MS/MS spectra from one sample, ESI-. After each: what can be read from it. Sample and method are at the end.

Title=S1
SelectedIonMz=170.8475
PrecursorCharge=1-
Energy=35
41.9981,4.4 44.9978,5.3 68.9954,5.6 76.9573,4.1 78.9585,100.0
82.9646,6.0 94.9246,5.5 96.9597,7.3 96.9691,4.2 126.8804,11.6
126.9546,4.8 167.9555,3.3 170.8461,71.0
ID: Reads as inorganic or metal-containing ion. RT 1.3 min.

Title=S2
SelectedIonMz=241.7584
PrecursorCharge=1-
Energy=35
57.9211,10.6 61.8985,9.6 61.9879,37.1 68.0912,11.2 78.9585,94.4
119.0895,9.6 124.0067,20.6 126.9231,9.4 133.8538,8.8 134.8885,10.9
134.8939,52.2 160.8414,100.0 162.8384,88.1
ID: Reads as inorganic or metal-containing ion. RT 1.3 min.

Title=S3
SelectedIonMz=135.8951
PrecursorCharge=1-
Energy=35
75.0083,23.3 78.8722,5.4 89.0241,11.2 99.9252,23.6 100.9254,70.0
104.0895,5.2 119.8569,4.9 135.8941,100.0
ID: Reads as inorganic or metal-containing ion. RT 1.3 min.

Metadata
Sample origin: Homo sapiens
MS platform: Thermo Orbitrap Fusion Lumos Tribrid
Time: day 28 after CAR T infusion
Method: reversed-phase negative
Treatment: CD19 CAR T cell therapy
Clinical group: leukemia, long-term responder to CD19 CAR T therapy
Material: bone marrow serum
Sample metadata: sample source: Bone marrow serum
Title: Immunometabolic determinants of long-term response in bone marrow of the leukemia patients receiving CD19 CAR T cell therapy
